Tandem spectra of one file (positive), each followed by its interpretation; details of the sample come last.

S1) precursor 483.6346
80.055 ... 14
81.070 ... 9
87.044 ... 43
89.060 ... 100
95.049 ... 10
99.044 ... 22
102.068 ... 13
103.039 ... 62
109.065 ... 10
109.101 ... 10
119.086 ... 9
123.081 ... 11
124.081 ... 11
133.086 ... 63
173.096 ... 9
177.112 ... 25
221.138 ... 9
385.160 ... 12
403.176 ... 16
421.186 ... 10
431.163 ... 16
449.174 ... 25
Low-mass fragments fit 133.086 C6H13O3+, 123.081 C8H11O+, 119.086 C9H11+, 109.101 C8H13+, 109.065 C7H9O+, 103.039 C4H7O3+, 99.044 C5H7O2+, 95.049 C6H7O+, 89.060 C4H9O2+, 87.044 C4H7O2+, 81.070 C6H9+. Commonly read as 133.086 (polyethylene glycol unit), 89.060 (polyethylene glycol unit), though other structures fit. RT 6.3 min.

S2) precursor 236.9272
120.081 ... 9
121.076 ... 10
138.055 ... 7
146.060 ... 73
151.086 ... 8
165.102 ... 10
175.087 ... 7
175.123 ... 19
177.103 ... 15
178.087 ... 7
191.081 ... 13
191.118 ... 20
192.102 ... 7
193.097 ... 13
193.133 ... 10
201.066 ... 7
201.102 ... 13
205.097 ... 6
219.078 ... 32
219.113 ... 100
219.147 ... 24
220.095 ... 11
No confident match or formula. RT 0.6 min.

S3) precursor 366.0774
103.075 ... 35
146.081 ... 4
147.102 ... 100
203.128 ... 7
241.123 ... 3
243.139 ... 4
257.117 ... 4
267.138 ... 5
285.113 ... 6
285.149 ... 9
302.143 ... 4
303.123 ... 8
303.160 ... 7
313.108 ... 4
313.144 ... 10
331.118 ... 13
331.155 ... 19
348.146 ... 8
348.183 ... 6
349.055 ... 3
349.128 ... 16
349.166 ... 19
Low-mass fragments fit 147.102 C7H15O3+, 103.075 C5H11O2+. RT 5.3 min.

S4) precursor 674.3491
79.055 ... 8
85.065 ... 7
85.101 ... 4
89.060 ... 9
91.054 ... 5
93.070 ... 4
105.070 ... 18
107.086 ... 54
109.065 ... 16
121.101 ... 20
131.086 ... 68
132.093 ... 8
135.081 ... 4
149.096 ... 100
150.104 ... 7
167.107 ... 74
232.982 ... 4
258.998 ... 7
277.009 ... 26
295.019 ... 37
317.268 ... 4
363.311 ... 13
Low-mass fragments fit 167.107 C10H15O2+, 149.096 C10H13O+, 131.086 C10H11+, 121.101 C9H13+, 109.065 C7H9O+, 107.086 C8H11+, 105.070 C8H9+, 89.060 C4H9O2+, 85.065 C5H9O+, 79.055 C6H7+. Candidate ion formulas, none certain: C27H58NNaO14P+ (score 0.09, explains 100%). RT 12.2 min.

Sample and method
Source given for the study: environmental samples
Mass spectrometer: Q Exactive
Study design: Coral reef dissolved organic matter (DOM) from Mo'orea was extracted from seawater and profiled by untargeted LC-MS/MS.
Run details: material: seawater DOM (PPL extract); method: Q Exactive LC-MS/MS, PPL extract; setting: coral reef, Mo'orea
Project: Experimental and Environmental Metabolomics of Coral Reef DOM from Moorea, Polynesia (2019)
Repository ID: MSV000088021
